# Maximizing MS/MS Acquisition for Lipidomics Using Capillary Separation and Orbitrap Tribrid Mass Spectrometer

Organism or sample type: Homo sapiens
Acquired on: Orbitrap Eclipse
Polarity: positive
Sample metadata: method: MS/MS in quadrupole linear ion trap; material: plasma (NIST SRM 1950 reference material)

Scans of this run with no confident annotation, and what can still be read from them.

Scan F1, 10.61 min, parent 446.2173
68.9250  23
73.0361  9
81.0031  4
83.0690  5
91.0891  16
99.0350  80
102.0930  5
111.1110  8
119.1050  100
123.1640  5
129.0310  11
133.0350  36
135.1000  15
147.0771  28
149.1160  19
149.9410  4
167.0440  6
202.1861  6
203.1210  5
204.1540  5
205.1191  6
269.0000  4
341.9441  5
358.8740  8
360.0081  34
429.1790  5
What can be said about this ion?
Tentative composition C24H32NO7+. This scan alone may not settle the call. Some main peaks are unassigned, so the spectrum may be mixed.

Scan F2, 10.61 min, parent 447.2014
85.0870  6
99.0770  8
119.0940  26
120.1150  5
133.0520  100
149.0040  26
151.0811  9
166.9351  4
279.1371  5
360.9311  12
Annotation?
Tentative composition C24H31O8+. This scan alone may not settle the call. Some main peaks are unassigned, so the spectrum may be mixed.

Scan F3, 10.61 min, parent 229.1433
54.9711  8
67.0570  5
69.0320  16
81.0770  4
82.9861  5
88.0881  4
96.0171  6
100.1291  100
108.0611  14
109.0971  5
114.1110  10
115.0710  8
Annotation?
Tentative composition C12H21O4+. This ion alone may not settle the call. Some main peaks are unassigned, so the spectrum may be mixed.

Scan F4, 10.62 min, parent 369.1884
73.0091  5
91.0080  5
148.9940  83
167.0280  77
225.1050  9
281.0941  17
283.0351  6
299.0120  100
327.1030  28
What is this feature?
Likely siloxane background ion. This scan alone may not settle the call.

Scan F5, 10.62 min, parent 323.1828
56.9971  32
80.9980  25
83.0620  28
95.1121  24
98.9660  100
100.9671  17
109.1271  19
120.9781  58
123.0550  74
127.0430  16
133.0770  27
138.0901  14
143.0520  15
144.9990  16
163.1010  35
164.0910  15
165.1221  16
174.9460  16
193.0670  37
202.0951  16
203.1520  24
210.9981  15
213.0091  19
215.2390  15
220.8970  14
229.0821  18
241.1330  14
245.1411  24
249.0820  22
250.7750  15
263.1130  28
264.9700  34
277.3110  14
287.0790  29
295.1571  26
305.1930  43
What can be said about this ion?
Unknown.

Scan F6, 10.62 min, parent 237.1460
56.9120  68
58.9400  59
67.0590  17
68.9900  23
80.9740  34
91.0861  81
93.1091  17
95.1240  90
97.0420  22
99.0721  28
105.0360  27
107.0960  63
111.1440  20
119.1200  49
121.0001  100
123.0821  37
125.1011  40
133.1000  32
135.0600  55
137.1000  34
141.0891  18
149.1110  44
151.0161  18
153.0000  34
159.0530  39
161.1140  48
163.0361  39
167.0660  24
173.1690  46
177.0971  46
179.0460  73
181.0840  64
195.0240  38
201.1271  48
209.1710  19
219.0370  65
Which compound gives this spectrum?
Precursor loses C4H8 to 181.0840.

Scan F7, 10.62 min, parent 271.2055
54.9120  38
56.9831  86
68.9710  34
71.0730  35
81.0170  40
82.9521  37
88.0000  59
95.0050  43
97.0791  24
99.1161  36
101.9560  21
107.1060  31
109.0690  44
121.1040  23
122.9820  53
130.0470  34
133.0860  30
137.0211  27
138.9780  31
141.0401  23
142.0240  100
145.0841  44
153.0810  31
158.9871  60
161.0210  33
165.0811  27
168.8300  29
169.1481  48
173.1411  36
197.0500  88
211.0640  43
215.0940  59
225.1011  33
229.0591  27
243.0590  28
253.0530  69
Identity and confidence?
Unassigned.

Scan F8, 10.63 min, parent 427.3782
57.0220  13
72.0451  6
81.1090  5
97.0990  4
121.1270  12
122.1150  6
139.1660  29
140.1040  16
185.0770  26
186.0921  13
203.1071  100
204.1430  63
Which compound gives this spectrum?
Tentative composition C26H51O4+. Some main peaks are unassigned, so the spectrum may be mixed.

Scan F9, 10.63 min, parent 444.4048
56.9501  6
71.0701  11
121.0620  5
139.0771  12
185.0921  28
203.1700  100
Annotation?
Tentative composition C26H54NO4+. Some main peaks are unassigned, so the spectrum may be mixed.

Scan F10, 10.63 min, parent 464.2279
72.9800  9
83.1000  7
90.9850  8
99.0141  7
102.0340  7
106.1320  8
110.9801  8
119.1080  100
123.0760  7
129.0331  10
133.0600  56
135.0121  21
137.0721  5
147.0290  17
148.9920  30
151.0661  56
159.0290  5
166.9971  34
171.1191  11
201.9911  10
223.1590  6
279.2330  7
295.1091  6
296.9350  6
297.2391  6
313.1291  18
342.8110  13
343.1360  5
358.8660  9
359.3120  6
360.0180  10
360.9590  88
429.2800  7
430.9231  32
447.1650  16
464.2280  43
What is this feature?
Tentative composition C24H34NO8+. This ion alone may not settle the call. Some main peaks are unassigned, so the spectrum may be mixed.

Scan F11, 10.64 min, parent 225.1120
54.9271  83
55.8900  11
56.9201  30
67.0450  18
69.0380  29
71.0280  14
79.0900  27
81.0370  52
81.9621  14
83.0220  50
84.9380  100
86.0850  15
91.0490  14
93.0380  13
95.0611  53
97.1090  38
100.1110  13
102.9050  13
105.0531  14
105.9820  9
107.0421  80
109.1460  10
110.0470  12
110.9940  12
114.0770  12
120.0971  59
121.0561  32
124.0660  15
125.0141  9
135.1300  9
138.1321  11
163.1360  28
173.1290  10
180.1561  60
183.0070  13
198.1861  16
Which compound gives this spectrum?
Composition C12H17O4+; not identified further. This scan alone may not settle the call. Some main peaks are unassigned, so the spectrum may be mixed.

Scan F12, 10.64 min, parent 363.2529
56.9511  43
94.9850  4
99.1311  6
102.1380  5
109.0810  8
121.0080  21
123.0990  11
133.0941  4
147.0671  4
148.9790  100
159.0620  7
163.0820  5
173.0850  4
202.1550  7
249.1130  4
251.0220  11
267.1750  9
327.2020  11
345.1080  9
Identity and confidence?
Tentative composition C22H35O4+. Some main peaks are unassigned, so the spectrum may be mixed.

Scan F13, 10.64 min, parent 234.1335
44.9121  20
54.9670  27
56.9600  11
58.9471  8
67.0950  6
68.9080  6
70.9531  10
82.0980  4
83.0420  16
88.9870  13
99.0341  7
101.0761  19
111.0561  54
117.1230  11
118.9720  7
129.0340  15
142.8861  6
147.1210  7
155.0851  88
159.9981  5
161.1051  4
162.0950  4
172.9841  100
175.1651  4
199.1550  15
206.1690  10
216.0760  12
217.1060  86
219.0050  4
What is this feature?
Tentative composition C10H20NO5+. Some main peaks are unassigned, so the spectrum may be mixed.

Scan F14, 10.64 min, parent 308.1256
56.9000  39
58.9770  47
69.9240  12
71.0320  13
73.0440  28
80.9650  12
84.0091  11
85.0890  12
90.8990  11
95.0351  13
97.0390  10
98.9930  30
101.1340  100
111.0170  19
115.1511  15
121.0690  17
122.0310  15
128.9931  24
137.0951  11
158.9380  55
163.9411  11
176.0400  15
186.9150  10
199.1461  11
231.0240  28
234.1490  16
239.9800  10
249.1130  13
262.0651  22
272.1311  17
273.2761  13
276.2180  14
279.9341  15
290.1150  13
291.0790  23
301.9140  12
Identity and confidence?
Composition C17H19NNaO3+; not identified further. This ion alone may not settle the call.

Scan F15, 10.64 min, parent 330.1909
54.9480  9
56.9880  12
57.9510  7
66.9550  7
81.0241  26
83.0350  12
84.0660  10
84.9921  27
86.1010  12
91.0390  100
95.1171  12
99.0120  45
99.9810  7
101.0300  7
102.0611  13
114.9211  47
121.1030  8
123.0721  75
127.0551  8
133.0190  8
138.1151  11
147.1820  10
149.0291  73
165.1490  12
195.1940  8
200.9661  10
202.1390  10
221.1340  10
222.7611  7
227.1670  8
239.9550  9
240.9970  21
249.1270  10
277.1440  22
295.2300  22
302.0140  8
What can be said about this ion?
Tentative composition C16H28NO6+. Some main peaks are unassigned, so the spectrum may be mixed.

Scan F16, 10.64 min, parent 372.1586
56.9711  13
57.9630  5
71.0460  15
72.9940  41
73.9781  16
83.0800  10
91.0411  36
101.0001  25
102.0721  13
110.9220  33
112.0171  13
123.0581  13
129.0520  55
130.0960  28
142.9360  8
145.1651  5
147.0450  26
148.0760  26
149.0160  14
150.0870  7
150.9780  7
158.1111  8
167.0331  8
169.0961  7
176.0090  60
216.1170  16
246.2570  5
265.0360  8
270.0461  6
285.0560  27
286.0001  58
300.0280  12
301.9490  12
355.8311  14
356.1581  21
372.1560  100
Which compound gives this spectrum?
Tentative composition C19H23ClN5O+. This scan alone may not settle the call. Some main peaks are unassigned, so the spectrum may be mixed.
